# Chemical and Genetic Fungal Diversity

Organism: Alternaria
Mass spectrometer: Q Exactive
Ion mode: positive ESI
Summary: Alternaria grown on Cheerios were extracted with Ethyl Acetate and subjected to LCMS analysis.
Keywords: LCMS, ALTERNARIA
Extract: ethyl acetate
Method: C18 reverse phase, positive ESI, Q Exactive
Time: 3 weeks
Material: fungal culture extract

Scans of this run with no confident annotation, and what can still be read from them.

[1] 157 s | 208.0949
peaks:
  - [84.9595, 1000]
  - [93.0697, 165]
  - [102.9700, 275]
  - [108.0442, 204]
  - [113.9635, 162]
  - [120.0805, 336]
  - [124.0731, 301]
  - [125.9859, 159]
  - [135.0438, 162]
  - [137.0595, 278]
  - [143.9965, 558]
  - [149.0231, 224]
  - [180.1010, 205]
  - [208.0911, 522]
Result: Mass differences fit CO to 180.1010. By mass alone: 120.0805 C8H10N+, 108.0442 C6H6NO+, 93.0697 C7H9+. Often a marker: 120.0805 (phenylalanine immonium); isomers are possible.

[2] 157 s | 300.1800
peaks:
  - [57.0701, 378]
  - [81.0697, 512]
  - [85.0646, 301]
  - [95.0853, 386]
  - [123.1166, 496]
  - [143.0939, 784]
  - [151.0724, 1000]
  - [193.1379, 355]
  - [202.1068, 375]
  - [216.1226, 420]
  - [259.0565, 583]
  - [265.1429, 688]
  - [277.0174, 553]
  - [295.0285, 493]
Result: Tentative composition C15H26NO5+.

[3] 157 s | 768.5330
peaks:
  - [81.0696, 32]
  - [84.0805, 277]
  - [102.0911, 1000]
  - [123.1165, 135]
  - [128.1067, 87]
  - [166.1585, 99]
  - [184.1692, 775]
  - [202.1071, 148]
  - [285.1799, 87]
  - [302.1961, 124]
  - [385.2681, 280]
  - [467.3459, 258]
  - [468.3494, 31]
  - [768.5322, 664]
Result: By mass alone: 123.1165 C9H15+, 102.0911 C5H12NO+, 84.0805 C5H10N+. Often a marker: 84.0805 (lysine or pipecolate immonium); isomers are possible.

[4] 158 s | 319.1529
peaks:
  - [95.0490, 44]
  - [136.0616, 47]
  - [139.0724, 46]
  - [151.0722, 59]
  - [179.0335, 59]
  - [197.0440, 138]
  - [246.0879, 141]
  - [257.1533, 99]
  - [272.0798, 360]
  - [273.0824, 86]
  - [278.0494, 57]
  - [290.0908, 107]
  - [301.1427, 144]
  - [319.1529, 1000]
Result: The ion is C18H23O5+. A better scan would help confirm this.

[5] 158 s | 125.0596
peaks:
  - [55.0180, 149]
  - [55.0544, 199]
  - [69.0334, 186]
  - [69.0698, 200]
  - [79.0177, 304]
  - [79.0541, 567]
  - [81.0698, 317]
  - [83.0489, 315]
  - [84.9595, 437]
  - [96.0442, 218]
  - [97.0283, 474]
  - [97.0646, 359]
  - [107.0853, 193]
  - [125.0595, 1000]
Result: Mass differences fit CO to 97.0646, C2H4 to 97.0283, CO2 to 81.0698, CH2O2 to 79.0541. By mass alone: 97.0646 C6H9O+, 97.0283 C5H5O2+, 79.0541 C6H7+.

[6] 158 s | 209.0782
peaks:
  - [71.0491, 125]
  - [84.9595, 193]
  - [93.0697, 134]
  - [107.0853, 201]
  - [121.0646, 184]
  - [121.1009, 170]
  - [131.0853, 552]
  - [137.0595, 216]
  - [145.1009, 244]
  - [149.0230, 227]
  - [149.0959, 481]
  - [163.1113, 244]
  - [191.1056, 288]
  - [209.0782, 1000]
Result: By mass alone: 137.0595 C8H9O2+, 107.0853 C8H11+, 93.0697 C7H9+.

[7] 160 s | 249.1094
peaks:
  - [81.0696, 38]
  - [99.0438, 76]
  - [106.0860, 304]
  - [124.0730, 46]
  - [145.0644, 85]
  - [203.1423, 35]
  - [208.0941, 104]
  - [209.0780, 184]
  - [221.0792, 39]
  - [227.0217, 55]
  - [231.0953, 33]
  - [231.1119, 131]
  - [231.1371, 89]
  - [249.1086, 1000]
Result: Tentative composition C12H18NaO4+. Another ion of the same compound would help confirm this.

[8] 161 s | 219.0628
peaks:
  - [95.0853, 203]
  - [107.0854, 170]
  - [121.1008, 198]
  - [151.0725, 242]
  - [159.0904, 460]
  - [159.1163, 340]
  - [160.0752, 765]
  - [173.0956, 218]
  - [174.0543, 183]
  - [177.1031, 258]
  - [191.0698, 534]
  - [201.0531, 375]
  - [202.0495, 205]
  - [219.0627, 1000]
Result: Mass differences fit H2O to 201.0531. By mass alone: 107.0854 C8H11+, 95.0853 C7H11+.

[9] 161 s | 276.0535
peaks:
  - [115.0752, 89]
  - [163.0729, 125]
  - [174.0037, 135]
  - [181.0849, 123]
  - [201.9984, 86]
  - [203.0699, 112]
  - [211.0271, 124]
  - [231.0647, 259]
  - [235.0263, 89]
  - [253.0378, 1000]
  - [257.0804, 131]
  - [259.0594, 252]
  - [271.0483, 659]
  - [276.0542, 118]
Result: By mass alone: 115.0752 C6H11O2+.

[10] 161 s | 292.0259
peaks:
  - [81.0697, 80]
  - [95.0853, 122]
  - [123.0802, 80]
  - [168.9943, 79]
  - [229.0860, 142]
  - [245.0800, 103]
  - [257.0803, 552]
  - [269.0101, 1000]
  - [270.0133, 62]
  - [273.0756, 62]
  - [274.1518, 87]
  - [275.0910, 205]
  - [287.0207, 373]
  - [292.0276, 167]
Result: By mass alone: 81.0697 C6H9+.

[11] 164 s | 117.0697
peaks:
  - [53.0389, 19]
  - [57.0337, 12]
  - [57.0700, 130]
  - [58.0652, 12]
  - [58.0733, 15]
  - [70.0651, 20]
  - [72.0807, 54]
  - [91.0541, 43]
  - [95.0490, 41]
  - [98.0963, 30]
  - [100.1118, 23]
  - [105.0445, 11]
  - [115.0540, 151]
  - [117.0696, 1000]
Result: By mass alone: 115.0540 C9H7+, 91.0541 C7H7+, 53.0389 C4H5+. Often a marker: 91.0541 (benzyl or tropylium); isomers are possible.

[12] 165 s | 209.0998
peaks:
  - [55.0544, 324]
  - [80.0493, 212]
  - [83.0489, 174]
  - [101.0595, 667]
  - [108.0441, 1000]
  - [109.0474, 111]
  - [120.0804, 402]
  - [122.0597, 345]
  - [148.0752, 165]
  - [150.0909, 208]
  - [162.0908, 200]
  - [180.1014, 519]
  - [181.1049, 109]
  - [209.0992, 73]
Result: The ion is C11H14NO3+. The selected precursor is its M+1 isotope peak.

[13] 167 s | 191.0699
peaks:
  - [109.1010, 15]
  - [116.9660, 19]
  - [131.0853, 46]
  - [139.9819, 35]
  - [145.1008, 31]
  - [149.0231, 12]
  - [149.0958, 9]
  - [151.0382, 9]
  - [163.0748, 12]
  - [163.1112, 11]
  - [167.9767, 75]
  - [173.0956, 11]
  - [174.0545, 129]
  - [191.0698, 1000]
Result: The ion is C11H11O3+. A better scan would help confirm this.

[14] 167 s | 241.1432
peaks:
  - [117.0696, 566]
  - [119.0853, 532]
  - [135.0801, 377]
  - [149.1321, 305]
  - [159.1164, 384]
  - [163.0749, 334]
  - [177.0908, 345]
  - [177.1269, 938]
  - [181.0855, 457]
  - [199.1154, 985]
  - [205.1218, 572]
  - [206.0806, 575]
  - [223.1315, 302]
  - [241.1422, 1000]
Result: Fragment formulas: 205.1218 C13H17O2+, 177.1269 C12H17O+, 119.0853 C9H11+, 117.0696 C9H9+. C13H21O4+; most likely C13H20O4 as [M+H]+. No structure assigned.

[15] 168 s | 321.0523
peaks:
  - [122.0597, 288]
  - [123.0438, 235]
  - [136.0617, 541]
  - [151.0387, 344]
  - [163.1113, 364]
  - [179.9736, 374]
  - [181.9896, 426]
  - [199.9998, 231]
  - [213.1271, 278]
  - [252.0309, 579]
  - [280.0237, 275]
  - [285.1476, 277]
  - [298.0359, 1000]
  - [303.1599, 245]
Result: Reads as iron adduct ion (FeC13H17N2O4+). A better scan would help confirm this.

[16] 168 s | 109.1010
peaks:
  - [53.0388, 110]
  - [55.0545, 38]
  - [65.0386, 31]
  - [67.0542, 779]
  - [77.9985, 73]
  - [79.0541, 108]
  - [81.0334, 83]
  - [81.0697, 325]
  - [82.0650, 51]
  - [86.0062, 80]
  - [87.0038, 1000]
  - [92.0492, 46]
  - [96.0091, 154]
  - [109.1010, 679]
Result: Fragments: 81.0697 C6H9+, 67.0542 C5H7+, 53.0388 C4H5+. The ion is C8H13+.

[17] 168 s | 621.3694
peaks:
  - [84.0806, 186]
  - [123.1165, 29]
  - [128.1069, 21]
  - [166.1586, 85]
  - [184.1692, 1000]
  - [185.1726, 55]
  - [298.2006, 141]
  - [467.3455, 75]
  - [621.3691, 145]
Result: Tentative formulas, best first: C28H53N4O11+ (score 0.17, explains 86%). By mass alone: 166.1586 C11H20N+, 84.0806 C5H10N+. Often a marker: 84.0806 (lysine or pipecolate immonium); isomers are possible.

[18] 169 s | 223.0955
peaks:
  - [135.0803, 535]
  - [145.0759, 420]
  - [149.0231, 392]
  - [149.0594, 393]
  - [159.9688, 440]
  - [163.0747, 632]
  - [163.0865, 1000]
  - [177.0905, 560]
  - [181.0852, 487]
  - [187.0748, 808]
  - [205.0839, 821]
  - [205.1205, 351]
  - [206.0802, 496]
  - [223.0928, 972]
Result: Mass differences fit H2O to 205.0839, 2 H2O to 187.0748, CH2O2 to 177.0905, C2H4O2 to 163.0747. By mass alone: 145.0759 C9H9N2+, 135.0803 C9H11O+.

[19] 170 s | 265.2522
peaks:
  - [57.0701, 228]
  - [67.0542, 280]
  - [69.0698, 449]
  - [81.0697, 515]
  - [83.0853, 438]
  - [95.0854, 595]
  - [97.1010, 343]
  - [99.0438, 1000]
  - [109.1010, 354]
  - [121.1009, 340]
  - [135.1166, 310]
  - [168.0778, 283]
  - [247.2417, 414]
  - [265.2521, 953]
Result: The ion is C18H33O+. Likely class: Fatty Acyls.

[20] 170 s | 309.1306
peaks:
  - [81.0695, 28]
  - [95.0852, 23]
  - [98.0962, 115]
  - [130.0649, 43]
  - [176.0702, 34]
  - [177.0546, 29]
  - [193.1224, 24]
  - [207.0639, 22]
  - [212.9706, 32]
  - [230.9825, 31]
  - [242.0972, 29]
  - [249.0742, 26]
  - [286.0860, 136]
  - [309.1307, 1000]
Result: Tentative composition C14H22NaO6+. Another ion of the same compound would help confirm this.

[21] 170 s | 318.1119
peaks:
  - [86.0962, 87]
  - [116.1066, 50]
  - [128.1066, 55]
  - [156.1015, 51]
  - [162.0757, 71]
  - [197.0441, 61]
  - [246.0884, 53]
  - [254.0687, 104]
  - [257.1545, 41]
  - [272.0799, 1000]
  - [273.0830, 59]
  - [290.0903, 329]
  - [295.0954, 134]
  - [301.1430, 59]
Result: By mass alone: 162.0757 C6H12NO4+, 128.1066 C7H14NO+, 86.0962 C5H12N+.

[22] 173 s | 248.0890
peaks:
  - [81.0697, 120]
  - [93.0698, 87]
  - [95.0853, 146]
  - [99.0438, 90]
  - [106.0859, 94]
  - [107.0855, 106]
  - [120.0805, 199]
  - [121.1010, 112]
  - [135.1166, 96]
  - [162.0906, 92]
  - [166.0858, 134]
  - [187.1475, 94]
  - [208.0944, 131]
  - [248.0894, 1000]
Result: Tentative composition C11H15NNaO4+.
Structure candidates for C11H15NO4 [M+Na]+, most likely first: O=C(O)CCN1C(=O)C2CCCCC2C1=O, p=0.14 | other, p=0.86

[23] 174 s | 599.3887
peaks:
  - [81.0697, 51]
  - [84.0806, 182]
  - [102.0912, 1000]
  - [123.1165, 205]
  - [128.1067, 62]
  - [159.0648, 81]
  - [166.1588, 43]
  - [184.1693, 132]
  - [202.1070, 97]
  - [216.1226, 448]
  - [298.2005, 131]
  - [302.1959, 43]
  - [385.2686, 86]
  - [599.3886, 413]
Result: Tentative formulas, best first: C31H55N2O9+ (score 0.61, explains 95%). Assuming C31H55N2O9+: main product ions: 216.1226 C10H18NO4+, 102.0912 C5H12NO+.

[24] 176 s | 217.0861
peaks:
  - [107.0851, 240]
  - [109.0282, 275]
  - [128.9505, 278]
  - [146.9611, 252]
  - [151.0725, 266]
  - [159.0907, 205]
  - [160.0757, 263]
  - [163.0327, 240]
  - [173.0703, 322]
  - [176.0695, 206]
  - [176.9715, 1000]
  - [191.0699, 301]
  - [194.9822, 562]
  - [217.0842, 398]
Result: By mass alone: 109.0282 C6H5O2+, 107.0851 C8H11+.

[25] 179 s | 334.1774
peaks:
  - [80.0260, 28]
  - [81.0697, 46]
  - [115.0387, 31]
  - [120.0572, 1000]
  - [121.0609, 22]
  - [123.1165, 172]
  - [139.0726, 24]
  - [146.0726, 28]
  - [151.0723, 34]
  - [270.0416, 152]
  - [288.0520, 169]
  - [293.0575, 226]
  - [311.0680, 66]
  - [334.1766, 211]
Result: Tentative formulas, best first: C15H29NO5P+ (score 0.14, explains 45%). By mass alone: 123.1165 C9H15+.

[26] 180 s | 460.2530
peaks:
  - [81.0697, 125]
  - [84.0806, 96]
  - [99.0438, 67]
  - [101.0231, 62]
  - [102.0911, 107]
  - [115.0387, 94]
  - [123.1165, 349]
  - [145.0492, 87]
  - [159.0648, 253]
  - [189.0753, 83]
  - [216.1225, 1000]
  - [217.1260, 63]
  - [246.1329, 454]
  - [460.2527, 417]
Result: Tentative composition C22H38NO9+.

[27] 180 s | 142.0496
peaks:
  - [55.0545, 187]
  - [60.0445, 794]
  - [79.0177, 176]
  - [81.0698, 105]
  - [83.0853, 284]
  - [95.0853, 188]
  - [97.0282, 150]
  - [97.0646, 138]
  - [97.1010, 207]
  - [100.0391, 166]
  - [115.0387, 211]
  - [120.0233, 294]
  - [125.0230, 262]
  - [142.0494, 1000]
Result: Main product ions: 125.0230 C6H5O3+, 115.0387 C5H7O3+, 60.0445 C2H6NO+. Tentative composition C6H8NO3+.

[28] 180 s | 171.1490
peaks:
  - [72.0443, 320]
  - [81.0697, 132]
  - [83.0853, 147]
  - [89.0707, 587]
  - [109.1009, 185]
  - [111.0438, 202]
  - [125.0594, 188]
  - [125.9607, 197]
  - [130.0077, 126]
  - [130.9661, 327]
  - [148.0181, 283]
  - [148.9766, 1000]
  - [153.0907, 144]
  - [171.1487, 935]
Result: Tentative composition C9H19N2O+. A better scan would help confirm this.

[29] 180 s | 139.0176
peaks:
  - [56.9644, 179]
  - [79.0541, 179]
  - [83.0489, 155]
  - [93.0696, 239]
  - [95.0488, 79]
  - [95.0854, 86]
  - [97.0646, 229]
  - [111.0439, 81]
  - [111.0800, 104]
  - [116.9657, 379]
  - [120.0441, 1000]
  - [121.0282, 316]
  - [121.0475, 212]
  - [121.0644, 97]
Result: Unknown.
